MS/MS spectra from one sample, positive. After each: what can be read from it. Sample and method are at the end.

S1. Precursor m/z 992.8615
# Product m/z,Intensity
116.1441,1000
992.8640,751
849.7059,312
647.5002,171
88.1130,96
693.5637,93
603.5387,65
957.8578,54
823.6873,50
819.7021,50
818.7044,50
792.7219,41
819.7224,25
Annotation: By mass alone: 116.1441 C7H18N+, 88.1130 C5H14N+. RT 9.8 min.

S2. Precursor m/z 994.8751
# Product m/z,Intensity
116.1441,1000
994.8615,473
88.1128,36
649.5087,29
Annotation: Tentative composition C64H116NO6+. RT 10.0 min.

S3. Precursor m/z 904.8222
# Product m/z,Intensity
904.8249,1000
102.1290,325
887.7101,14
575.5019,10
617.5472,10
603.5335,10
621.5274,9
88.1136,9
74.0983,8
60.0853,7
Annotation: Composition C57H108NO6+; not identified further. What was isolated is the M+2 isotope of that ion. RT 10.1 min.

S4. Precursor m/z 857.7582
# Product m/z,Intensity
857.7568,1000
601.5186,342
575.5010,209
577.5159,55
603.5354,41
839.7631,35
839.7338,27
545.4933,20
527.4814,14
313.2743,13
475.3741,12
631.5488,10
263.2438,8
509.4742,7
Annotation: Tentative composition C55H101O6+. RT 10.3 min.
Fragment ions: 527.4814 C36H63O2+; 545.4933 C36H65O3+; 575.5010 C37H67O4+; 577.5159 C37H69O4+; 601.5186 C39H69O4+; 603.5354 C39H71O4+; 857.7568 precursor

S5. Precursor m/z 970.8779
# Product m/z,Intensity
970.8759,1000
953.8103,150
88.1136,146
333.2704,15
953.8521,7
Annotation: Tentative composition C62H116NO6+. A better scan would help confirm this. RT 10.6 min.

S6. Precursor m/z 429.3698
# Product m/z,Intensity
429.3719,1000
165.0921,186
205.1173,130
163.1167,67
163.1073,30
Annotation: Composition C29H49O2+; not identified further. RT 10.8 min.

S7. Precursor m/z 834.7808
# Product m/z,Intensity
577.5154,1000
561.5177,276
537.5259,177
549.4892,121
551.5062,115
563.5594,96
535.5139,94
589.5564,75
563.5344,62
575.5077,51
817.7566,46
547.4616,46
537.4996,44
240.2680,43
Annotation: Tentative composition C53H104NO5+. A better scan would help confirm this. RT 10.8 min.
Fragment ions: 240.2680 C16H34N+; 537.5259 C35H69O3+; 549.4892 C35H65O4+; 551.5062 C35H67O4+; 577.5154 C37H69O4+; 589.5564 C39H73O3+

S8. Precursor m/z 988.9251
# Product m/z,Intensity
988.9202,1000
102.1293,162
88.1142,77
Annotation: Tentative composition C63H122NO6+. A better scan would help confirm this. RT 10.9 min.

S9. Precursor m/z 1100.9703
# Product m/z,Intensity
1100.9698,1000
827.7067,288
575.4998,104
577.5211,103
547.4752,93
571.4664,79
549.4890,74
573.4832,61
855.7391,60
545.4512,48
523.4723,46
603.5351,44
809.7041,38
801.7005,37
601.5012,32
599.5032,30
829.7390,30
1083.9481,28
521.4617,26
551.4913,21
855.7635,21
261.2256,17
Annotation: Tentative composition C69H130NO8+. RT 10.9 min.

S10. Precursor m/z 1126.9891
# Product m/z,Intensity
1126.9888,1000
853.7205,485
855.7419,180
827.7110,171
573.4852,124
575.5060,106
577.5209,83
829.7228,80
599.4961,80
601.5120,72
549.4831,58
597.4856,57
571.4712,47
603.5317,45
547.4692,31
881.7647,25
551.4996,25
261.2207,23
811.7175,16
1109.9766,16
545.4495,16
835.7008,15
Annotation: Tentative composition C71H132NO8+. RT 10.9 min.
Fragment ions: 261.2207 C18H29O+; 827.7110 C53H95O6+; 829.7228 C53H97O6+; 853.7205 C54H95NO6+•; 855.7419 C55H99O6+; 881.7647 C57H101O6+; 1126.9888 precursor

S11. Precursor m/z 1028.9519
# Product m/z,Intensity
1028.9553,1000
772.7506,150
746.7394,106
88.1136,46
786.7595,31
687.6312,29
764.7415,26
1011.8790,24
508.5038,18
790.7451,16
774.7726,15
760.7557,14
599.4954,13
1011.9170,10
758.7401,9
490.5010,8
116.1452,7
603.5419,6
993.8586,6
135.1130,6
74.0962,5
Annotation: Tentative composition C66H126NO6+. RT 11.1 min.
Fragment ions: 490.5010 C33H64NO+; 508.5038 C37H64+•; 687.6312 C45H83O4+; 746.7394 C49H96NO3+; 758.7401 C50H96NO3+; 760.7557 C50H98NO3+; 764.7415 C53H96O2+•; 772.7506 C51H98NO3+; 774.7726 C51H100NO3+; 786.7595 C48H100NO6+; 1028.9553 precursor

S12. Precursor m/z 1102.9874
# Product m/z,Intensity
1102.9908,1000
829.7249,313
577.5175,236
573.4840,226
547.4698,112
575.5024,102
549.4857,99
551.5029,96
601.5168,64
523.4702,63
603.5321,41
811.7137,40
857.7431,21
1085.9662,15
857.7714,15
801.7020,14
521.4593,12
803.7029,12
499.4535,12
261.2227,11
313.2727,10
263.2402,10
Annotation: Tentative composition C69H132NO8+. RT 11.1 min.

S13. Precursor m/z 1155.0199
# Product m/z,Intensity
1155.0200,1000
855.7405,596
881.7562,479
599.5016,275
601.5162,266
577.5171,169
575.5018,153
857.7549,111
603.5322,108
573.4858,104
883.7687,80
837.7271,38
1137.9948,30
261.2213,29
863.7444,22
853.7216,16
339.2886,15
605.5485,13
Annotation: Tentatively CCCCCC=CCC=CCCCCCCCC(=O)OCC(COC(=O)CCCCCCCC=CCC=CCCCCC)OC(=O)CCCCCC(CCCCCCCCCCC)OC(=O)CCCCCCCCCCCCCCC or a related isomer (C73H132O8, [M+NH4]+). RT 11.1 min.
Ranked candidates for C73H132O8 [M+NH4]+: 0.22 CCCCCC=CCC=CCCCCCCCC(=O)OCC(COC(=O)CCCCCCCC=CCC=CCCCCC)OC(=O)CCCCCCCC(CCCCCCCCC)OC(=O)CCCCCCCCCCCCCCC; 0.18 CCCCCC=CCC=CCCCCCCCC(=O)OCC(COC(=O)CCCCCCCC=CCC=CCCCCC)OC(=O)CCCCCC(CCCCCCCCCCC)OC(=O)CCCCCCCCCCCCCCC; 0.13 CCCCCC=CCC=CCCCCCCCC(=O)OCC(COC(=O)CCCCCCCC=CCC=CCCCCC)OC(=O)CCCC(CCCCCCCCCCCCC)OC(=O)CCCCCCCCCCCCCCC; 0.47 other
Fragment ions: 261.2213 C18H29O+; 837.7271 C55H97O5+; 855.7405 C55H99O6+; 857.7549 C55H101O6+; 881.7562 C57H101O6+; 883.7687 C57H103O6+; 1137.9948 C73H133O8+; 1155.0200 precursor

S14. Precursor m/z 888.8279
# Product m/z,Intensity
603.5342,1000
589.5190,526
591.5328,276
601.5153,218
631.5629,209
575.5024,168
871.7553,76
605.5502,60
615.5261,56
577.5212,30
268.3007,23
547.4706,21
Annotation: C57H110NO5+; most likely C57H106O5 as [M+NH4]+. No structure assigned. A better scan would help confirm this. RT 11.1 min.
Fragment ions: 575.5024 C37H67O4+; 589.5190 C38H69O4+; 591.5328 C38H71O4+; 603.5342 C39H71O4+; 605.5502 C39H73O4+; 631.5629 C41H75O4+

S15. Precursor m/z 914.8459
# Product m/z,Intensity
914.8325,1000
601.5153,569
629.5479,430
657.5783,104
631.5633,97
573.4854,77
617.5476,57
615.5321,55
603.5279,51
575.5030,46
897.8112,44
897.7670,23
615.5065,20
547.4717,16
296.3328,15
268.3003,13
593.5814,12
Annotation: Tentative composition C59H112NO5+. RT 11.1 min.
Fragment ions: 573.4854 C37H65O4+; 575.5030 C37H67O4+; 601.5153 C39H69O4+; 615.5321 C40H71O4+; 617.5476 C40H73O4+; 629.5479 C41H73O4+; 631.5633 C41H75O4+; 657.5783 C43H77O4+

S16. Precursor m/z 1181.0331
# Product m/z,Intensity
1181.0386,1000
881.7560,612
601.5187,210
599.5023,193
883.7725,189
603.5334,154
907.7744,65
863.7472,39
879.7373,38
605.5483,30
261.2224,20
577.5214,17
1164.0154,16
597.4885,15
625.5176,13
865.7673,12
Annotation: Tentative composition C75H138NO8+. RT 11.2 min.
Fragment ions: 863.7472 C57H99O5+; 879.7373 C57H99O6+; 881.7560 C57H101O6+; 883.7725 C57H103O6+; 907.7744 C59H103O6+; 1181.0386 precursor

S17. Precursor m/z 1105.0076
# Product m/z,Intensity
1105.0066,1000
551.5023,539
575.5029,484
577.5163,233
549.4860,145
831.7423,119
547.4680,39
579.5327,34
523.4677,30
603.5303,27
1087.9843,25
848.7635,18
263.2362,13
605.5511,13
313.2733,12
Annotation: Composition C69H134NO8+; not identified further. Much of the strong signal is not assigned to this ion. RT 11.2 min.

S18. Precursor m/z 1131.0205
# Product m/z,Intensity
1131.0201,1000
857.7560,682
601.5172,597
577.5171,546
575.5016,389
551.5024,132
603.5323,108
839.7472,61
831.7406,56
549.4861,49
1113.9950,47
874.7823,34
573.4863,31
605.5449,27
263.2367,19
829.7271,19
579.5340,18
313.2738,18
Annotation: C71H136NO8+; most likely C71H132O8 as [M+NH4]+. No structure assigned. Much of the strong signal is not assigned to this ion. RT 11.2 min.

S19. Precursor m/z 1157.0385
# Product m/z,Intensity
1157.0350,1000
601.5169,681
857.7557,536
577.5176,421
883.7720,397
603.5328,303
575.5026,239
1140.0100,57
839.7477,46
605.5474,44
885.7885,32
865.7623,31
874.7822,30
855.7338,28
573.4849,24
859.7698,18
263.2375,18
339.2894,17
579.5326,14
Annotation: C73H138NO8+; most likely C73H134O8 as [M+NH4]+. No structure assigned. RT 11.2 min.

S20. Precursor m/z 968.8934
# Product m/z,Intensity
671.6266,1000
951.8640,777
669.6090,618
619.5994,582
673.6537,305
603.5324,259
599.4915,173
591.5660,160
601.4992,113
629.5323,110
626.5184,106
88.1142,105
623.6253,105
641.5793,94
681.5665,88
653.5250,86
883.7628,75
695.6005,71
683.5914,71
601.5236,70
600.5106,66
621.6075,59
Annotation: Tentative composition C63H118NO5+. Another ion of the same compound would help confirm this. RT 11.3 min.

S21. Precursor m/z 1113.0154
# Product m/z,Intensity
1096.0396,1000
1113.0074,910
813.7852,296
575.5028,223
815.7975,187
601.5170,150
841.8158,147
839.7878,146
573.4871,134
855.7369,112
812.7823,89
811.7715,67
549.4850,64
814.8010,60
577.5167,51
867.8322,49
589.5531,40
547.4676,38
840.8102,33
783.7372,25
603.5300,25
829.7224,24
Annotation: Tentative composition C71H134NO7+. Another ion of the same compound would help confirm this. RT 11.3 min.

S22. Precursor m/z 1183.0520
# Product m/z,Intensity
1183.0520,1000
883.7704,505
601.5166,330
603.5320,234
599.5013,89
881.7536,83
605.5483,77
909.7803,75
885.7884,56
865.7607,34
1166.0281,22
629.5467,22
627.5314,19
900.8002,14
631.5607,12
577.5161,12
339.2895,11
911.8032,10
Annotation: C75H140NO8+; most likely C75H136O8 as [M+NH4]+. No structure assigned. RT 11.3 min.

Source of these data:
Species: Homo sapiens
Run details: method: positive ion mode; time: 7 days; dose: 1 uM; material: white adipose tissue
Study: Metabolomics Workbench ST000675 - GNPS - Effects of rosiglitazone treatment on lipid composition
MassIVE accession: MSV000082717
